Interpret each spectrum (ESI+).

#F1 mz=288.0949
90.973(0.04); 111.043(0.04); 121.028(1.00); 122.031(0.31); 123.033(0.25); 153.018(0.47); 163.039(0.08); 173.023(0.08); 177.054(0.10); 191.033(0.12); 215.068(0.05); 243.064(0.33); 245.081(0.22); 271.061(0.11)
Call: Ion C16H15O5+, likely [M+H]+ of C16H14O5; structure open. What was isolated is the M+1 isotope of that ion. Estimated probability 0.73. It comes off at 10.9 min.

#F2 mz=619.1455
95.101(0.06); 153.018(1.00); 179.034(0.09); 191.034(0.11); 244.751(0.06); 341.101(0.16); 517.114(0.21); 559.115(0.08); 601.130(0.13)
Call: Ion C32H27O13+, likely [M+H]+ of C32H26O13; structure open. Estimated probability 0.88. It comes off at 10.9 min.
Annotated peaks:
- 153.018 C7H5O4+
- 179.034 C9H7O4+
- 191.034 C10H7O4+
- 341.101 C19H17O6+

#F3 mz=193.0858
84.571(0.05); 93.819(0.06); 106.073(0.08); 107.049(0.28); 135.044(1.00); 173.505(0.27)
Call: Ion C11H13O3+, likely [M+H]+ of C11H12O3; structure open. Estimated probability 0.91. It comes off at 10.0 min.
Candidates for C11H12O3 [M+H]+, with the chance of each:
- 0.34 Piperonyl acetone, CC(=O)CCc1ccc2c(c1)OCO2
- 0.06 Helional, CC(C=O)Cc1ccc2c(c1)OCO2
- 0.60 something else
Annotated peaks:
- 107.049 C7H7O+ (loss of C4H6O2)
- 135.044 C8H7O2+ (loss of C3H6O)

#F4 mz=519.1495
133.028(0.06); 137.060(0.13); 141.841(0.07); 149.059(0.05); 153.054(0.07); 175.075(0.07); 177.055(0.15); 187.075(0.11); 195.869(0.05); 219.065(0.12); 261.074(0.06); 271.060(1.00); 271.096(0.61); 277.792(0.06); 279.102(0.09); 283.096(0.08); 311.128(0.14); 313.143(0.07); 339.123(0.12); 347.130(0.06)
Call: Tentative composition C25H27O12+. Estimated probability 0.79. It comes off at 9.9 min.
Candidates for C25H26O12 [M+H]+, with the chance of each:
- 0.17 6'-Malonyl-3-Glu Medicarpin (NMR), COc1ccc2c(c1)OC1c3ccc(OC4OC(COC(=O)CC(=O)O)C(O)C(O)C4O)cc3OCC21
- 0.83 something else
Annotated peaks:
- 133.028 C8H5O2+
- 137.060 C8H9O2+
- 149.059 C9H9O2+
- 153.054 C8H9O3+
- 175.075 C11H11O2+
- 177.055 C10H9O3+
- 187.075 C12H11O2+
- 219.065 C12H11O4+
- 261.074 C14H13O5+
- 271.060 C15H11O5+
- 271.096 C16H15O4+
- 283.096 C17H15O4+
- 313.143 C19H21O4+
- 339.123 C20H19O5+

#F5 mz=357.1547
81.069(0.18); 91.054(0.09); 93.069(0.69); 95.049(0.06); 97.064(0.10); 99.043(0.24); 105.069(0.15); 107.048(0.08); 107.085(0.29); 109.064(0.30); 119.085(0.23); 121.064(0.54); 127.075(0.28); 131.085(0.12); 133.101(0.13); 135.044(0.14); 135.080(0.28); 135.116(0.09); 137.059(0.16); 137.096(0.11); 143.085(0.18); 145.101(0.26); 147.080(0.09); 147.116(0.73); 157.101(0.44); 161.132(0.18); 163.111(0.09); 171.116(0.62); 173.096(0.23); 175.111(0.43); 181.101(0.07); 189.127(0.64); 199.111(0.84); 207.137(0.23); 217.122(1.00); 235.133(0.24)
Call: Ion C17H25O8+, likely [M+H]+ of C17H24O8; structure open. Estimated probability 0.81. It comes off at 10.6 min.
Annotated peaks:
- 81.069 C6H9+
- 91.054 C7H7+
- 93.069 C7H9+
- 95.049 C6H7O+
- 97.064 C6H9O+
- 99.043 C5H7O2+
- 105.069 C8H9+
- 107.048 C7H7O+
- 107.085 C8H11+
- 109.064 C7H9O+
- 119.085 C9H11+
- 121.064 C8H9O+
- 127.075 C7H11O2+
- 131.085 C10H11+
- 133.101 C10H13+
- 135.044 C8H7O2+
- 135.080 C9H11O+
- 135.116 C10H15+
- 137.059 C8H9O2+
- 137.096 C9H13O+
- 143.085 C11H11+
- 145.101 C11H13+
- 147.080 C10H11O+
- 147.116 C11H15+
- 157.101 C12H13+
- 161.132 C12H17+
- 163.111 C11H15O+
- 171.116 C13H15+
- 173.096 C12H13O+
- 175.111 C12H15O+
- 181.101 C14H13+
- 189.127 C13H17O+
- 199.111 C14H15O+
- 207.137 C13H19O2+
- 217.122 C14H17O2+
- 235.133 C14H19O3+

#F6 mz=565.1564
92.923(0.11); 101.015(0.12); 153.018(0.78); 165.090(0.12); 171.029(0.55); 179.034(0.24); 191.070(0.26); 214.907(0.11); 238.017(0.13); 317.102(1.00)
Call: Ion C26H29O14+, likely [M+H]+ of C26H28O14; structure open. Likely class: Flavonoids. Estimated probability 0.98. It comes off at 11.0 min.
Candidates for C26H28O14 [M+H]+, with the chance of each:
- 0.15 COc1ccc(C2CC(=O)c3c(O)cc(OC4OC(COC(=O)CC(=O)O)C(O)C(O)C4O)cc3O2)cc1OC (in silico)
- 0.85 something else
Annotated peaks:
- 153.018 C7H5O4+
- 165.090 C10H13O2+
- 171.029 C7H7O5+
- 179.034 C9H7O4+
- 191.070 C11H11O3+

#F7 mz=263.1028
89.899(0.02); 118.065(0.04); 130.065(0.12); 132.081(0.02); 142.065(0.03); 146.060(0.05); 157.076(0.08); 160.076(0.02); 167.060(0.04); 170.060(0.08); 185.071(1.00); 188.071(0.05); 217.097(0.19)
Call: [M+H]+ of C13H14N2O4; best candidate, uncertain: 3-(1H-indol-3-yl)-2-(methoxycarbonylamino)propanoic acid, COC(=O)NC(Cc1c[nH]c2ccccc12)C(=O)O. Estimated probability 0.61. It comes off at 10.9 min.
Candidates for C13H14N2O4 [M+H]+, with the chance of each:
- 0.61 3-(1H-indol-3-yl)-2-(methoxycarbonylamino)propanoic acid, COC(=O)NC(Cc1c[nH]c2ccccc12)C(=O)O
- 0.39 something else
Annotated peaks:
- 130.065 C9H8N+
- 146.060 C9H8NO+
- 157.076 C10H9N2+
- 170.060 C11H8NO+ (loss of C2H7NO3)
- 185.071 C11H9N2O+ (loss of C2H6O3)
- 188.071 C11H10NO2+ (loss of C2H5NO2)
- 217.097 C12H13N2O2+ (loss of CH2O2)

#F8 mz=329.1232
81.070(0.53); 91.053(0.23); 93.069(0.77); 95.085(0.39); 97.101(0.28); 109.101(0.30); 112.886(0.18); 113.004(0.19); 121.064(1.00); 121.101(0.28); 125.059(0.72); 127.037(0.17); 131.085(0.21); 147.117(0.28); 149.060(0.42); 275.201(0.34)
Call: Ion C15H21O8+, likely [M+H]+ of C15H20O8; structure open. Estimated probability 0.70. It comes off at 10.6 min.
Candidates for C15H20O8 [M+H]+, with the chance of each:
- 0.09 CC(=O)c1c(C)cc(OC2OC(CO)C(O)C(O)C2O)cc1O
- 0.07 Paeonoside, COc1ccc(C(C)=O)c(OC2OC(CO)C(O)C(O)C2O)c1
- 0.03 CC(=O)c1cc(OC2OC(CO)C(O)C(O)C2O)cc(O)c1C
- 0.81 something else
Annotated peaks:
- 81.070 C6H9+
- 91.053 C7H7+
- 93.069 C7H9+
- 95.085 C7H11+
- 97.101 C7H13+
- 109.101 C8H13+
- 121.064 C8H9O+
- 121.101 C9H13+
- 125.059 C7H9O2+
- 131.085 C10H11+
- 147.117 C11H15+
- 149.060 C9H9O2+

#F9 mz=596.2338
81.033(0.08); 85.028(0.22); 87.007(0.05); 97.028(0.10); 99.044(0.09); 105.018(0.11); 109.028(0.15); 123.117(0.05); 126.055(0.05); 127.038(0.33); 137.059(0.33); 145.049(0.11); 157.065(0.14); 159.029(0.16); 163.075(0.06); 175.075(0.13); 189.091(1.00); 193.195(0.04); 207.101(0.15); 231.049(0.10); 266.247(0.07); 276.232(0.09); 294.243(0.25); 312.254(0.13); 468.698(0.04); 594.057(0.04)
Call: Ion C28H38NO13+, likely [M+NH4]+ of C28H34O13; structure open. Estimated probability 0.78. It comes off at 9.8 min.
Annotated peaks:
- 81.033 C5H5O+
- 85.028 C4H5O2+
- 87.007 C3H3O3+
- 97.028 C5H5O2+
- 99.044 C5H7O2+
- 105.018 C3H5O4+
- 109.028 C6H5O2+
- 123.117 C9H15+
- 127.038 C6H7O3+
- 137.059 C8H9O2+
- 145.049 C6H9O4+
- 157.065 C11H9O+
- 159.029 C6H7O5+
- 163.075 C10H11O2+
- 175.075 C11H11O2+
- 189.091 C12H13O2+
- 207.101 C12H15O3+
- 231.049 C9H11O7+
- 266.247 C17H32NO+

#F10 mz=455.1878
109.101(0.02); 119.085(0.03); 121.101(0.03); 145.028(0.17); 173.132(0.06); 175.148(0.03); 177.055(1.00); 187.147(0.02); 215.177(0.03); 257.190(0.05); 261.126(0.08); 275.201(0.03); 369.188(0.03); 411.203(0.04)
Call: Tentative composition C20H32NaO10+. This scan alone may not settle the call. Estimated probability 0.71. It comes off at 10.4 min.
Annotated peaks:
- 145.028 C9H5O2+
- 173.132 C13H17+
- 177.055 C10H9O3+
- 257.190 C18H25O+

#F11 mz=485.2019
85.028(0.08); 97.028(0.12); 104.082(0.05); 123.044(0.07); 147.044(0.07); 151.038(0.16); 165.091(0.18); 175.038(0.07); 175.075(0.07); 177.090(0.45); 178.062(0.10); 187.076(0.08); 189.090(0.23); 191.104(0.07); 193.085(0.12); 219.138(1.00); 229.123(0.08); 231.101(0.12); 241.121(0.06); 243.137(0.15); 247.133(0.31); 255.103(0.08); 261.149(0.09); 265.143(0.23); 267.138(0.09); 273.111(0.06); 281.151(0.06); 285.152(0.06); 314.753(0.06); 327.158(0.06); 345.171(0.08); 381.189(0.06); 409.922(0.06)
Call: Ion C23H33O11+, likely [M+H]+ of C23H32O11; structure open. Estimated probability 0.80. It comes off at 9.7 min.
Annotated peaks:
- 85.028 C4H5O2+
- 97.028 C5H5O2+
- 123.044 C7H7O2+
- 147.044 C9H7O2+
- 151.038 C8H7O3+
- 165.091 C10H13O2+
- 175.038 C10H7O3+
- 175.075 C11H11O2+
- 177.090 C11H13O2+
- 178.062 C10H10O3+•
- 187.076 C12H11O2+
- 189.090 C12H13O2+
- 193.085 C11H13O3+
- 219.138 C14H19O2+
- 231.101 C14H15O3+
- 241.121 C16H17O2+
- 243.137 C16H19O2+
- 247.133 C15H19O3+
- 265.143 C15H21O4+
- 273.111 C16H17O4+
- 327.158 C20H23O4+
- 381.189 C20H29O7+

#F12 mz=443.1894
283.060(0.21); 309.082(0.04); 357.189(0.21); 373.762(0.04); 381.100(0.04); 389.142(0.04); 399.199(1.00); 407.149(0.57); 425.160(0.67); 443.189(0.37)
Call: Precursor loses CO2 to 399.199, C3H2O3 to 357.189. It comes off at 10.7 min.

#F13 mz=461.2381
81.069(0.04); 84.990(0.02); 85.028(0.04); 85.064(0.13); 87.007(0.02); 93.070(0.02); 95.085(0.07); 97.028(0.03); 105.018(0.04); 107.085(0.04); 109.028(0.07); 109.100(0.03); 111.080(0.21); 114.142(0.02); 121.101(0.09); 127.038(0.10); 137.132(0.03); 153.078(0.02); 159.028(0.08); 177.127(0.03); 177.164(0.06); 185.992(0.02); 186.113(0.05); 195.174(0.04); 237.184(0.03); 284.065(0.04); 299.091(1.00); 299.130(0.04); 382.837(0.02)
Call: Tentative composition C22H37O10+. Much of the strong signal is not assigned to this ion. It comes off at 10.1 min.

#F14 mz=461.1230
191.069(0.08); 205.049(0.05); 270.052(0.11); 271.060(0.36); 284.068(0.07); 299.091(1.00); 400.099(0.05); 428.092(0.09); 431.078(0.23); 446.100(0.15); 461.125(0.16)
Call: Candidate ion formulas, none certain: C21H26NaO8S+ 0.17. It comes off at 10.6 min.

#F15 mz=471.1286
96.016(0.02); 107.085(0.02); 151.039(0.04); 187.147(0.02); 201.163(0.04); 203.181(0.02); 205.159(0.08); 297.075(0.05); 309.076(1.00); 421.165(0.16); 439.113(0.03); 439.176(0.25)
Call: Tentative composition C24H23O10+. Estimated probability 0.59. It comes off at 10.8 min.
Candidates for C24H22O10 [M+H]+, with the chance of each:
- 0.11 Pongamoside C, COc1c(-c2ccccc2)oc2c(cc(OC3OC(CO)C(O)C(O)C3O)c3occc32)c1=O
- 0.06 Pongamoside B, COc1cc2c(=O)cc(-c3cccc(OC4OC(CO)C(O)C(O)C4O)c3)oc2c2ccoc12
- 0.83 something else
Annotated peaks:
- 297.075 C17H13O5+
- 309.076 C18H13O5+

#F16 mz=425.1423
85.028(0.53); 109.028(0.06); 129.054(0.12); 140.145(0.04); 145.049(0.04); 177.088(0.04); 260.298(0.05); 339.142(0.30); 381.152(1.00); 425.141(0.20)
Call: The ion is C18H26NaO10+. This scan alone may not settle the call. It comes off at 9.8 min.

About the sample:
Organism or sample type: Sorghum bicolor
MS platform: Orbitrap Fusion
Sample metadata: method: HSS T3 reversed-phase LC, positive ESI, Orbitrap Fusion; strain: accession PI29; material: root
Study: Sorghum Root Metabolomics
Keywords: Sorghum, root, plant
